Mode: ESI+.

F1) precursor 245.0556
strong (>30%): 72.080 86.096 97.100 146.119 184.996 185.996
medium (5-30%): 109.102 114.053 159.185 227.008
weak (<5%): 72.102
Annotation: Low-mass fragments fit 97.100 C7H13+. No formula scored well. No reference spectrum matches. RT = 0.9 min

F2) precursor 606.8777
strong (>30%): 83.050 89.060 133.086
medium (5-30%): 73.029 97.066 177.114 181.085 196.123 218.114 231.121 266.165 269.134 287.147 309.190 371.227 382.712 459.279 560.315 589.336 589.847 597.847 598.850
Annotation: Neutral losses: NH3 to 589.847. Low-mass fragments fit 133.086 C6H13O3+, 89.060 C4H9O2+, 73.029 C3H5O2+. Possible markers: 133.086 (polyethylene glycol unit), 89.060 (polyethylene glycol unit). No formula scored well. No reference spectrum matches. RT = 0.7 min

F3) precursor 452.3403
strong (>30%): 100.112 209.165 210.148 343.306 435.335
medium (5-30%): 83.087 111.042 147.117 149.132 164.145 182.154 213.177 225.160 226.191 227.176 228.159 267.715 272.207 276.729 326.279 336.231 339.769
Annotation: Ion formula probably C26H46NO5+. Estimated probability 0.54. RT = 0.9 min.
Peak formulas, by exact mass: 435.335 C26H45NO4+• | 336.231 C23H30NO+ (loss of C3H16O4) | 228.159 C12H22NO3+ | 210.148 C12H20NO2+ | 182.154 C11H20NO+ | 149.132 C11H17+ | 147.117 C11H15+ | 100.112 C6H14N+ | 83.087 C6H11+

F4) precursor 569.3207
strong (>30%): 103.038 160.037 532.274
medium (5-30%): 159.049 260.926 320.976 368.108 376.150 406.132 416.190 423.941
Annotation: Ion formula probably C24H50NaO13+. This ion alone may not settle the call. RT = 0.7 min

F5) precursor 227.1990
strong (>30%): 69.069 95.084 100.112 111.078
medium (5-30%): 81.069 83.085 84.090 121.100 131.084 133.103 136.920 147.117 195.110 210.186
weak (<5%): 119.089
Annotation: Low-mass fragments fit 83.085 C6H11+, 69.069 C5H9+. No formula scored well. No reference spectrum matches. RT = 1.8 min

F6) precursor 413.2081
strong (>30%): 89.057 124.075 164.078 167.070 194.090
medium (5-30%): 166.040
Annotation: No formula scored well. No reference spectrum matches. RT = 2.5 min

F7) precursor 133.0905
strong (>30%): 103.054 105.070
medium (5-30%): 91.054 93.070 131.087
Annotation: Low-mass fragments fit 105.070 C8H9+, 103.054 C8H7+, 93.070 C7H9+, 91.054 C7H7+. No formula scored well. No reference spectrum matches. RT = 2.9 min

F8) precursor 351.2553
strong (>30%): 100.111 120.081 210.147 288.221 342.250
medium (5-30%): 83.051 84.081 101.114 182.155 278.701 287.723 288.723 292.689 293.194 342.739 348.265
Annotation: Low-mass fragments fit 120.081 C8H10N+, 100.111 C6H14N+, 84.081 C5H10N+. Possible markers: 120.081 (phenylalanine immonium), 84.081 (lysine or pipecolate immonium). No formula scored well. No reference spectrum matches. RT = 0.8 min

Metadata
Acquired on: 6560 Q-TOF LC/MS
Preparation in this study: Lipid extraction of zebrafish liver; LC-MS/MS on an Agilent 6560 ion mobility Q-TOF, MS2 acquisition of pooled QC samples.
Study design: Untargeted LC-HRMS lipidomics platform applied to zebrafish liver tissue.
Run details: run type: pooled QC
Dataset: Lipidomics of zebrafish liver tissues
Tags: lipidomics
Accession: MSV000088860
